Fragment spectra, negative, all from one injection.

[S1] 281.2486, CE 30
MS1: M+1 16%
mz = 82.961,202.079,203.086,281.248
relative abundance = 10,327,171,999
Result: The ion is C18H33O2-. Retention 9.8 min.

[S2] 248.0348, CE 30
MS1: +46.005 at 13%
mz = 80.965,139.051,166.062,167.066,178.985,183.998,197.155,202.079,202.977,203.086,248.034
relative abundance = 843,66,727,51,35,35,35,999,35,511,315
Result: Best ion formula, uncertain: C7H10N3O5S-. Retention 9.8 min.
Assigned peaks: 80.965 HO3S-; 139.051 C6H7N2O2-; 166.062 C7H8N3O2- (loss of H2O3S); 248.034 precursor

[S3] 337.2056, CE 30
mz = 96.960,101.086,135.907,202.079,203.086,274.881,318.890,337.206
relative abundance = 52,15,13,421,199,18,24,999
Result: Reads as calcium adduct ion (CaC18H33O3-). The spectrum may be mixed. Retention 9.8 min.

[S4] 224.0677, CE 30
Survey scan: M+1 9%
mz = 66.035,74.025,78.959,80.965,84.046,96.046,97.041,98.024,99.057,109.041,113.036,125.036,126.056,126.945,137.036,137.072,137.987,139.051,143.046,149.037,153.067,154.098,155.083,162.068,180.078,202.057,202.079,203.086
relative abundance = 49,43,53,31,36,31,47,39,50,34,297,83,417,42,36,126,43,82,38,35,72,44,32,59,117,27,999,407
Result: Best ion formula, uncertain: C9H10N3O4-. Some main peaks are unassigned, so the spectrum may be mixed. Retention 9.7 min.

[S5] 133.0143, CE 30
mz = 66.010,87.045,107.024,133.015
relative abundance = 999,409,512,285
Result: The ion is C4H5O5-. Retention 9.8 min.

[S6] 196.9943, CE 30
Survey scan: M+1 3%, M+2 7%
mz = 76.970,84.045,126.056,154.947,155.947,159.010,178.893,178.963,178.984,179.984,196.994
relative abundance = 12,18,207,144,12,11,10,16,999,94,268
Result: Candidate ion formulas, none certain: C5H9O4S2- (score 0.60, explains 53%). The first would be C5H10O4S2 as [M-H]-. Under C5H9O4S2-: main product ions: 178.984 C5H7O3S2-, 154.947 C2H3O4S2-. Precursor loses H2O to 178.984, C3H6 to 154.947. Retention 9.7 min.

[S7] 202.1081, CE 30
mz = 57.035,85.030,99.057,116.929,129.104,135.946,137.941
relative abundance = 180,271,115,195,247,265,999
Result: Best ion formula, uncertain: C9H16NO4-. Retention 9.8 min.

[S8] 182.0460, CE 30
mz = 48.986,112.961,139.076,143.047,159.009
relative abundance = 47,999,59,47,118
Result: Best ion formula, uncertain: C8H8NO4-. Another ion of the same compound would help confirm this. Some main peaks are unassigned, so the spectrum may be mixed. The spectrum may be mixed. Retention 9.8 min.

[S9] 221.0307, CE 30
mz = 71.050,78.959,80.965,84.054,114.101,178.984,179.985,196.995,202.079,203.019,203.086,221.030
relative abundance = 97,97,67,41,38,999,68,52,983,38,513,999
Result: Precursor loses C3H6 to 178.984. Retention 9.8 min.

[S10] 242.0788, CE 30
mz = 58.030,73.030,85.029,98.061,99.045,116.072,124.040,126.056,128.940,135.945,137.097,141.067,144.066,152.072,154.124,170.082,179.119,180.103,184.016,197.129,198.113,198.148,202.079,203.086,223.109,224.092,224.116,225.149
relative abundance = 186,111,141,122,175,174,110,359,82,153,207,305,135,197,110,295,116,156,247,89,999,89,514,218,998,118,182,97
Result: Small ions: 170.082 C8H12NO3-, 152.072 C8H10NO2-, 144.066 C6H10NO3-, 141.067 C6H9N2O2-, 126.056 C6H8NO2-, 124.040 C6H6NO2-, 116.072 C5H10NO2-, 99.045 C5H7O2-, 98.061 C5H8NO-, 85.029 C4H5O2-, 73.030 C3H5O2-, 58.030 C2H4NO-. The spectrum may be mixed. Retention 9.8 min.

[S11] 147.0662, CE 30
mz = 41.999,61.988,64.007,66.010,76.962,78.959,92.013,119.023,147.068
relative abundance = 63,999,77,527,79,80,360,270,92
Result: Best ion formula, uncertain: C6H11O4-. Another ion of the same compound would help confirm this. Retention 9.8 min.

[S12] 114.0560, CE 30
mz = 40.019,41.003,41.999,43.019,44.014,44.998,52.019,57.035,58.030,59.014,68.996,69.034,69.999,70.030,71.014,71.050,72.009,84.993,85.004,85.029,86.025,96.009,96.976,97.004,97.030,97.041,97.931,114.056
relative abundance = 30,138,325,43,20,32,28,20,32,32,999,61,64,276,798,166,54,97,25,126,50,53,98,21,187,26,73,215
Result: The ion is C5H8NO2-. The spectrum may be mixed. Retention 9.7 min.
Assigned peaks: 41.003 C2HO- (loss of C3H7NO); 41.999 CNO- (loss of C4H8O); 43.019 C2H3O- (loss of C3H5NO); 69.034 C4H5O- (loss of CH3NO); 70.030 C3H4NO- (loss of C2H4O); 71.014 C3H3O2- (loss of C2H5N); 71.050 C4H7O- (loss of HNCO); 72.009 C2H2NO2- (loss of C3H6); 85.029 C4H5O2- (loss of CH3N); 86.025 C3H4NO2- (loss of C2H4); 97.030 C5H5O2- (loss of NH3); 114.056 precursor

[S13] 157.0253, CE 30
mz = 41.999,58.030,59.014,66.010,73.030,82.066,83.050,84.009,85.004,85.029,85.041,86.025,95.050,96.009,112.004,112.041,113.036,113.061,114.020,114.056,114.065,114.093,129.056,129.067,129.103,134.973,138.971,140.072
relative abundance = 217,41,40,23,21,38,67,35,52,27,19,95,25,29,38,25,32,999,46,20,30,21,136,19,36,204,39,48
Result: The ion is C5H5N2O4-. The spectrum may be mixed. Retention 9.7 min.

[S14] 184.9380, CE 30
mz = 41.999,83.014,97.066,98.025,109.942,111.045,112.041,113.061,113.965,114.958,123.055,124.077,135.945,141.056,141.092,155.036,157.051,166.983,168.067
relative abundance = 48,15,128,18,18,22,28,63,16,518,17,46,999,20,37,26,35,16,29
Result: No annotation. The spectrum may be mixed. Retention 9.8 min.

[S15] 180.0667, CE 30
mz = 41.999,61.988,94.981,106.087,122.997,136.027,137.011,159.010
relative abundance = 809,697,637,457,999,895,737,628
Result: Best ion formula, uncertain: C9H10NO3-. The spectrum may be mixed. Retention 9.8 min.

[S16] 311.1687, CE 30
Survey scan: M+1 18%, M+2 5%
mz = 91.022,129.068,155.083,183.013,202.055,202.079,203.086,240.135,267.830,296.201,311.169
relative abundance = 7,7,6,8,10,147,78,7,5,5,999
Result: Best ion formula, uncertain: C17H27O3S-. Retention 9.8 min.

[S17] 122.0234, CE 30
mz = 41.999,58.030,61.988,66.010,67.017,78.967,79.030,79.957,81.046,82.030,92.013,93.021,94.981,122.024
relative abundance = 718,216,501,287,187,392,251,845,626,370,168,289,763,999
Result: Best ion formula, uncertain: C6H4NO2-. The spectrum may be mixed. Retention 9.8 min.

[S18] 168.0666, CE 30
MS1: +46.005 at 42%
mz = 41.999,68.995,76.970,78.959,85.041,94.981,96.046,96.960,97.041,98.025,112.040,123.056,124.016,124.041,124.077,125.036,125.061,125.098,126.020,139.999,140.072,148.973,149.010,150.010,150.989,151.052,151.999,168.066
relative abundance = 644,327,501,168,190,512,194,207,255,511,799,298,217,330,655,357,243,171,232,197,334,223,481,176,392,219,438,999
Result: Best ion formula, uncertain: C8H10NO3-. Retention 9.8 min.

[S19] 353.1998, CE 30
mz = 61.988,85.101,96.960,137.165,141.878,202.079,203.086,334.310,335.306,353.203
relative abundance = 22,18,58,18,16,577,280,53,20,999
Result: Reads as copper adduct ion (CuC16H36NO3-). The spectrum may be mixed. Retention 9.7 min.

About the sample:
Acquired on: Thermo Orbitrap Exploris 120
Run details: run type: pooled QC; chromatography: HILIC; ACQUITY UPLC BEH Amide (150 x 2.1 mm, 1.7 μm); material: Tumor cells
Project: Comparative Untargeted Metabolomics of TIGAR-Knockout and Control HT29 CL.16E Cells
